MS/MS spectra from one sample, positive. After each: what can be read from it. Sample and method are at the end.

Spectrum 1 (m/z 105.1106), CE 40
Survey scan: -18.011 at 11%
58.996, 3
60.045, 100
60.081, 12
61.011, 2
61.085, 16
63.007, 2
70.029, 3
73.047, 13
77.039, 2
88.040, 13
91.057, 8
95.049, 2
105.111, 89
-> Likely Choline, C[N+](C)(C)CCO (C5H14NO, [M]+). What was isolated is the M+1 isotope of that ion. Estimated probability 0.83. Retention 36 s.

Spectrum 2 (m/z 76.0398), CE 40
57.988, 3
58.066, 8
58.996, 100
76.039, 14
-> Tentative composition C2H6NO2+. Some main peaks are unassigned, so the spectrum may be mixed. Retention 35 s.

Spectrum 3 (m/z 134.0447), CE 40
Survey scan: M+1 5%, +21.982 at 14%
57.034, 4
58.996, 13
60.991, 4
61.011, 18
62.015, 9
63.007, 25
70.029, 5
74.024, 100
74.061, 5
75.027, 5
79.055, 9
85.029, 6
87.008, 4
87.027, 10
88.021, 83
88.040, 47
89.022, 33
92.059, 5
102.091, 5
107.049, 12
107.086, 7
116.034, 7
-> Likely Aspartic acid, NC(CC(=O)O)C(=O)O (C4H7NO4, [M+H]+). Estimated probability 0.84. Retention 36 s.
Peak formulas, by exact mass: 63.007 = CH3O3+ (C3H5NO lost); 70.029 = C3H4NO+ (CH2O2 + H2O lost); 74.024 = C2H4NO2+ (C2H4O2 lost); 88.040 = C3H6NO2+ (CH2O2 lost); 116.034 = C4H6NO3+ (H2O lost)
Structure candidates for C4H7NO4 [M+H]+, most likely first: Aspartic acid, NC(CC(=O)O)C(=O)O (0.84); 4,4-dihydroxyazetidine-2-carboxylic acid, O=C(O)C1CC(O)(O)N1 (0.05); not listed (0.11)

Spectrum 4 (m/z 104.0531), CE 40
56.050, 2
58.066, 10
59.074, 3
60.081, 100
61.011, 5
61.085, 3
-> Tentative composition C4H10NS+. Possibly formed in the source. Estimated probability 0.87. The spectrum may be mixed. Retention 35 s.
Peak formulas, by exact mass: 58.066 = C3H8N+ (CH2S lost); 60.081 = C3H10N+ (CS lost); 61.011 = C2H5S+ (C2H5N lost)

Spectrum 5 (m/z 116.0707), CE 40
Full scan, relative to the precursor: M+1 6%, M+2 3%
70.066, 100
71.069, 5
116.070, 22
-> The ion is C5H10NO2+. Class: Carboxylic acids and derivatives. Possibly formed in the source. Estimated probability 1.00. Retention 36 s.
Peak formulas, by exact mass: 70.066 = C4H8N+ (CH2O2 lost); 116.070 = C5H10NO2+ (precursor)

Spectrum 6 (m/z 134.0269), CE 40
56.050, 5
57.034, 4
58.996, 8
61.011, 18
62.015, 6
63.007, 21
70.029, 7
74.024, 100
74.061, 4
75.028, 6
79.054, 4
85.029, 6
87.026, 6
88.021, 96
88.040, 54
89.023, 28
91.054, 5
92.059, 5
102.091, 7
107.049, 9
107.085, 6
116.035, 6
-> Precursor loses CH2O2 to 88.021. Small ions: 88.040 C3H6NO2+, 85.029 C4H5O2+, 74.024 C2H4NO2+, 70.029 C3H4NO+. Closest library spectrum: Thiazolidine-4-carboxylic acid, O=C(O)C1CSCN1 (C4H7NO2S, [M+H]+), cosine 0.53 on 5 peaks; too weak to name it. The spectrum may be mixed. Retention 35 s.

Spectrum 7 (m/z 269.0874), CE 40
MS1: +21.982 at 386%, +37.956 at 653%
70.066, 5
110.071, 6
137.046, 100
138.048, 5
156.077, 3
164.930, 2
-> Likely Inosine, O=c1nc[nH]c2c1ncn2C1OC(CO)C(O)C1O (C10H12N4O5, [M+H]+). Estimated probability 0.88. Retention 35 s.
Peak formulas, by exact mass: 70.066 = C4H8N+; 110.071 = C5H8N3+; 137.046 = C5H5N4O+ (*n1cnc2c(=O)nc[nH]c21)
Structure candidates for C10H12N4O5 [M+H]+, most likely first: Inosine, O=c1nc[nH]c2c1ncn2C1OC(CO)C(O)C1O (0.88); not listed (0.12)

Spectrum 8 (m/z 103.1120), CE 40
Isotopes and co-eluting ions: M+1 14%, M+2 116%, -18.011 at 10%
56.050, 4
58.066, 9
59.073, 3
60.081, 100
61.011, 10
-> Small ions: 60.081 C3H10N+, 58.066 C3H8N+. Retention 35 s.

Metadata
Organism or sample type: Homo sapiens
Mass spectrometer: Thermo Q Exactive HF-X Orbitrap
Run details: material: gastric cancer cells; genotype: ESRP1 knockdown (shRNA); method: positive ion mode; strain: SNU-668 Erastin-resistant; sample source: siESRP1_6; treatment: Knockout
Data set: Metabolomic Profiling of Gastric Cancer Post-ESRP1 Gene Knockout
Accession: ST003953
